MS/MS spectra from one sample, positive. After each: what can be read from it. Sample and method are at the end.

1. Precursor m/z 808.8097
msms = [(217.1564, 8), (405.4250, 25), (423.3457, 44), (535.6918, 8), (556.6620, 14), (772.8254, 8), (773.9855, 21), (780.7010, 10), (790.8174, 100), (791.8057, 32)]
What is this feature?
Best ion formula, uncertain: C52H106NO4+. This scan alone may not settle the call. RT 30.0 min.

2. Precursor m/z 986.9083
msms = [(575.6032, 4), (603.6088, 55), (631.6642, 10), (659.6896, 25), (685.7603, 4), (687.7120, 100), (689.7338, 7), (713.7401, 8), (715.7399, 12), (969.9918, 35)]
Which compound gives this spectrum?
Best ion formula, uncertain: C63H120NO6+. RT 30.4 min.

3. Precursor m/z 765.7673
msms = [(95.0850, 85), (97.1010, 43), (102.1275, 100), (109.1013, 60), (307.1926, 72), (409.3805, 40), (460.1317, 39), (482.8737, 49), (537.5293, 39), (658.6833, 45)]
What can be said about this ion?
Best ion formula, uncertain: C50H101O4+. This scan alone may not settle the call. RT 30.2 min.

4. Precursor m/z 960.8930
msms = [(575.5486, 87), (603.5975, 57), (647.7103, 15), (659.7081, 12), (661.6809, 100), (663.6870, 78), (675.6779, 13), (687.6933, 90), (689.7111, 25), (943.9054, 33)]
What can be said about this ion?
Best ion formula, uncertain: C61H118NO6+. RT 30.6 min.

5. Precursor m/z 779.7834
msms = [(523.5453, 36, "C35H71O2+"), (537.5823, 98), (551.5391, 100, "C36H71O3+"), (721.3197, 7), (761.2314, 5), (761.8661, 11)]
Identity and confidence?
Best ion formula, uncertain: C51H103O4+. RT 30.4 min.

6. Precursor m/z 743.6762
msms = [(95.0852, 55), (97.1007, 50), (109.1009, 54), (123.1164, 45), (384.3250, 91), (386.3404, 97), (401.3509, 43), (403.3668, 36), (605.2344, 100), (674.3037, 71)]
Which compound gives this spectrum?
Small ions: 123.1164 C9H15+, 109.1009 C8H13+, 97.1007 C7H13+, 95.0852 C7H11+. RT 30.5 min.

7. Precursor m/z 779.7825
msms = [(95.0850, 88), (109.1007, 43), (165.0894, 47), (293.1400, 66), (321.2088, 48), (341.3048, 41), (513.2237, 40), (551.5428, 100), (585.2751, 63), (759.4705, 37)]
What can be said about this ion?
Best ion formula, uncertain: C51H103O4+. This scan alone may not settle the call. RT 30.6 min.

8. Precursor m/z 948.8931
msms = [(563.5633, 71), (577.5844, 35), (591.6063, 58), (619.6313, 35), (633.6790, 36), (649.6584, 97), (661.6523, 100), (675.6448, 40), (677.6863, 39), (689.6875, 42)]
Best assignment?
Best ion formula, uncertain: C60H118NO6+. RT 30.7 min.

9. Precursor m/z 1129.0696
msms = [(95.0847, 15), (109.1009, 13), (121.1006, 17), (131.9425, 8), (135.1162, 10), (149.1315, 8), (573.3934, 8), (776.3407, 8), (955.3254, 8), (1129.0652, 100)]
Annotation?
Best ion formula, uncertain: C73H140NO6+. What was isolated is the M+2 isotope of that ion. RT 30.8 min.

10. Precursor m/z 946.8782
msms = [(575.6007, 17), (589.6002, 16), (603.6042, 35, "C41H79O2+"), (619.6250, 16), (633.6621, 28), (647.6578, 100), (661.6710, 28), (673.6838, 18, "C46H89O2+"), (675.6772, 33), (929.9171, 23)]
Identity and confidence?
Best ion formula, uncertain: C60H116NO6+. Likely class: Glycerolipids. RT 30.1 min.

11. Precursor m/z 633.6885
msms = [(95.0850, 9, "C7H11+"), (97.1006, 100, "C7H13+"), (109.1007, 6, "C8H13+"), (111.1164, 76, "C8H15+"), (125.1320, 27, "C9H17+"), (326.3771, 17), (327.3812, 7), (409.4395, 20, "C28H57O+"), (423.4547, 22, "C29H59O+"), (437.4708, 23, "C30H61O+ loss of C14H28")]
What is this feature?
Ion C44H89O+, likely [M+H]+ of C44H88O; structure open. RT 30.1 min.
Candidates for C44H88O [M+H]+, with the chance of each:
  2-dotetracontyloxirane, CCCCCCCCCCCCCCCCCCCCCCCCCCCCCCCCCCCCCCCCCCC1CO1 (0.04)
  tetratetracontan-22-one, CCCCCCCCCCCCCCCCCCCCCCC(=O)CCCCCCCCCCCCCCCCCCCCC (0.04)
  not listed (0.92)

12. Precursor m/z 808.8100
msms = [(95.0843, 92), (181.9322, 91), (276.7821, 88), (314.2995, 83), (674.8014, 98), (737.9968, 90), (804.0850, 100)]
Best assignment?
Best ion formula, uncertain: C52H106NO4+. RT 30.3 min.

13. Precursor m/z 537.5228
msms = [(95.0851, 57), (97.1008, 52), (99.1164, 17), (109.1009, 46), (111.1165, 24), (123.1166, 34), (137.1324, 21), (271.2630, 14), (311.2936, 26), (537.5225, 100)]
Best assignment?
Candidate ion formulas, none certain: C35H69O3+, score 0.84. Top candidate: [M+H]+ of C35H68O3. Under C35H69O3+: fragments: 311.2936 C20H39O2+, 271.2630 C17H35O2+, 137.1324 C10H17+, 123.1166 C9H15+, 111.1165 C8H15+, 109.1009 C8H13+, 99.1164 C7H15+, 97.1008 C7H13+, 95.0851 C7H11+. RT 30.5 min.

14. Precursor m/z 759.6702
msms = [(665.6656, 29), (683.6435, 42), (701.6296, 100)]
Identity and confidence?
Candidate ion formulas, none certain: C46H87N4O4+, score 0.13. RT 30.2 min.

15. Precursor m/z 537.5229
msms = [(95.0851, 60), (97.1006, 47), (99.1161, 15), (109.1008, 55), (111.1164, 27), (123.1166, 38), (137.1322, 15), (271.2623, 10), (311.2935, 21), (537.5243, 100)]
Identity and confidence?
Candidate ion formulas, none certain: C35H69O3+, score 0.85. Top candidate: [M+H]+ of C35H68O3. Under C35H69O3+: peaks explained: 311.2935 C20H39O2+, 271.2623 C17H35O2+, 137.1322 C10H17+, 123.1166 C9H15+, 111.1164 C8H15+, 109.1008 C8H13+, 99.1161 C7H15+, 97.1006 C7H13+, 95.0851 C7H11+. RT 30.3 min.

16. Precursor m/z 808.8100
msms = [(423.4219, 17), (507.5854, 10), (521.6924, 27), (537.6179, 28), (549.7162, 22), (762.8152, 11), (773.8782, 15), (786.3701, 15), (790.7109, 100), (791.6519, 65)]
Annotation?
Best ion formula, uncertain: C52H106NO4+. This scan alone may not settle the call. RT 30.3 min.

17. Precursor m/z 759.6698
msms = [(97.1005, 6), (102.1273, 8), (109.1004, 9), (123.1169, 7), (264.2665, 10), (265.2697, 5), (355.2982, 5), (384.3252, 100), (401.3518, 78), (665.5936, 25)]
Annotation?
Small ions: 123.1169 C9H15+, 109.1004 C8H13+, 102.1273 C6H16N+, 97.1005 C7H13+. RT 30.1 min.

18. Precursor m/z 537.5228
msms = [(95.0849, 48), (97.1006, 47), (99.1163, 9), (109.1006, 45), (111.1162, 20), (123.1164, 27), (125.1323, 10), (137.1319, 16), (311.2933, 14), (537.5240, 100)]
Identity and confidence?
Candidate ion formulas, none certain: C35H69O3+, score 0.85. Top candidate: [M+H]+ of C35H68O3. Under C35H69O3+: main product ions: 311.2933 C20H39O2+, 137.1319 C10H17+, 125.1323 C9H17+, 123.1164 C9H15+, 111.1162 C8H15+, 109.1006 C8H13+, 99.1163 C7H15+, 97.1006 C7H13+, 95.0849 C7H11+. RT 30.2 min.

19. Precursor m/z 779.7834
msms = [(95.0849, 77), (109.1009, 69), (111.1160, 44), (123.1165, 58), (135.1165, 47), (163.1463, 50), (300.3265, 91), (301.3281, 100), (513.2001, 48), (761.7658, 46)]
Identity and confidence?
Best ion formula, uncertain: C51H103O4+. This scan alone may not settle the call. RT 30.4 min.

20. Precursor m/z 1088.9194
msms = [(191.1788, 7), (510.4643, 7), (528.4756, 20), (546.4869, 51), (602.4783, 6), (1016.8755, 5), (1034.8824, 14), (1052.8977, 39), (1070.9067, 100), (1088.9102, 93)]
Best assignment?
Mass differences fit H2O to 1070.9067, 2 H2O to 1052.8977. RT 30.6 min.

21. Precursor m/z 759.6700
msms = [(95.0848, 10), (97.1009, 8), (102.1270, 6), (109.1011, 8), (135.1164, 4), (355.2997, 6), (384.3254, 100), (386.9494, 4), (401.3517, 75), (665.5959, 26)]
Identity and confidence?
Candidate ion formulas, none certain: C46H87N4O4+, score 0.11. Small ions: 109.1011 C8H13+, 102.1270 C6H16N+, 97.1009 C7H13+, 95.0848 C7H11+. RT 30.4 min.

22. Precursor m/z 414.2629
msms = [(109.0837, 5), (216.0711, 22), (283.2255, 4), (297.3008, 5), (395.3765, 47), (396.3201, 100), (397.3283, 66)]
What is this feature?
Composition C25H36NO4+; not identified further. This scan alone may not settle the call. Some main peaks are unassigned, so the spectrum may be mixed. RT 30.5 min.

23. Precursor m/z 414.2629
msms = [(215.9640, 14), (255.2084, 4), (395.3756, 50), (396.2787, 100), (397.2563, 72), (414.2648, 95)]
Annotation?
Best ion formula, uncertain: C25H36NO4+. This scan alone may not settle the call. Some main peaks are unassigned, so the spectrum may be mixed. RT 30.1 min.

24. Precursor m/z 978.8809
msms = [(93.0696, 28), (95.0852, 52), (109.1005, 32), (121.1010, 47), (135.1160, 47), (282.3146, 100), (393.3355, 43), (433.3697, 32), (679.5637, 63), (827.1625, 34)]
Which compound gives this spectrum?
Small ions: 135.1160 C10H15+, 121.1010 C9H13+, 109.1005 C8H13+, 95.0852 C7H11+, 93.0696 C7H9+. RT 30.1 min.

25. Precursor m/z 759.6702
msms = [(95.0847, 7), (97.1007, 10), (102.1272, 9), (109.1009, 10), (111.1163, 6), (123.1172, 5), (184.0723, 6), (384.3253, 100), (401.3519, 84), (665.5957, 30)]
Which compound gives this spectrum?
Small ions: 123.1172 C9H15+, 111.1163 C8H15+, 109.1009 C8H13+, 102.1272 C6H16N+, 97.1007 C7H13+, 95.0847 C7H11+. RT 30.2 min.

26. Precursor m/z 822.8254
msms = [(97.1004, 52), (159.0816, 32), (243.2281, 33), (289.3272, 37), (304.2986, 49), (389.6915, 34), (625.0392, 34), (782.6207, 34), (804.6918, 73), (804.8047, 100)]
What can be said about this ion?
Best ion formula, uncertain: C53H108NO4+. This scan alone may not settle the call. RT 30.5 min.

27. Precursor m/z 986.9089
msms = [(575.5972, 6), (603.6517, 50), (631.6804, 22), (659.7039, 71, "C46H91O+"), (687.7237, 100), (715.7416, 13), (969.9022, 42, "C63H119NO5+•")]
Best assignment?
Best ion formula, uncertain: C63H120NO6+. RT 30.3 min.

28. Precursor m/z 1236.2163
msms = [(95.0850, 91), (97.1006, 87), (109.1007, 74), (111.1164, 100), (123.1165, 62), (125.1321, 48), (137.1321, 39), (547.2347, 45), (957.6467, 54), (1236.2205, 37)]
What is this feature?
Small ions: 137.1321 C10H17+, 125.1321 C9H17+, 123.1165 C9H15+, 111.1164 C8H15+, 109.1007 C8H13+, 97.1006 C7H13+, 95.0850 C7H11+. RT 30.5 min.

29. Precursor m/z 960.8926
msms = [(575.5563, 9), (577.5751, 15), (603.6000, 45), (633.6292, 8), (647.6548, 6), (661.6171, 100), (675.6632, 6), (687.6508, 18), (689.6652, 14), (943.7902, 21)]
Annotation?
Best ion formula, uncertain: C61H118NO6+. RT 30.5 min.

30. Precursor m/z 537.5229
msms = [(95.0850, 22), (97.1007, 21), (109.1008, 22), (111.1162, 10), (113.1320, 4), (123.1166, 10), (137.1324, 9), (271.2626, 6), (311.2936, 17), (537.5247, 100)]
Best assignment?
Candidate ion formulas, none certain: C35H69O3+, score 0.81. Top candidate: [M+H]+ of C35H68O3. Under C35H69O3+: peaks explained: 311.2936 C20H39O2+, 271.2626 C17H35O2+, 137.1324 C10H17+, 123.1166 C9H15+, 113.1320 C8H17+, 111.1162 C8H15+, 109.1008 C8H13+, 97.1007 C7H13+, 95.0850 C7H11+. RT 30.0 min.

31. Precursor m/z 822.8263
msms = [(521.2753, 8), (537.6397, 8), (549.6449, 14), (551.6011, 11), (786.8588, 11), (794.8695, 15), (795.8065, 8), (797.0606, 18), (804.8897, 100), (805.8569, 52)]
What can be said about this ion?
Best ion formula, uncertain: C53H108NO4+. This scan alone may not settle the call. RT 30.6 min.

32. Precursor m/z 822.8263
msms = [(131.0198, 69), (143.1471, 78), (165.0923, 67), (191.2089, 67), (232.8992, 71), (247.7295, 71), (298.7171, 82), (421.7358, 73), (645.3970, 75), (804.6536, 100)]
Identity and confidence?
Best ion formula, uncertain: C53H108NO4+. This scan alone may not settle the call. RT 30.6 min.

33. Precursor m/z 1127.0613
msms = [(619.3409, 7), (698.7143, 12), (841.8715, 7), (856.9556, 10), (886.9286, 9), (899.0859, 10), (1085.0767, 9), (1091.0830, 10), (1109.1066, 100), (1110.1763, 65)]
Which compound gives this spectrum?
Best ion formula, uncertain: C73H140NO6+. This scan alone may not settle the call. RT 30.7 min.

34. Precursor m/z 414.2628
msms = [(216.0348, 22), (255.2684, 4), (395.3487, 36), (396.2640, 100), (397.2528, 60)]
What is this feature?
Best ion formula, uncertain: C25H36NO4+. This scan alone may not settle the call. Some main peaks are unassigned, so the spectrum may be mixed. RT 30.4 min.

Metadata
Source given for the study: soil microbial community
Acquired on: LTQ Orbitrap Velos Pro
Preparation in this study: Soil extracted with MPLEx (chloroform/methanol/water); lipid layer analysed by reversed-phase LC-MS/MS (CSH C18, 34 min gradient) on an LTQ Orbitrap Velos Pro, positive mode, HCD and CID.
Material: arid grassland soil
Treatment: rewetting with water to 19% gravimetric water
Time: 180 min after wet-up
Method: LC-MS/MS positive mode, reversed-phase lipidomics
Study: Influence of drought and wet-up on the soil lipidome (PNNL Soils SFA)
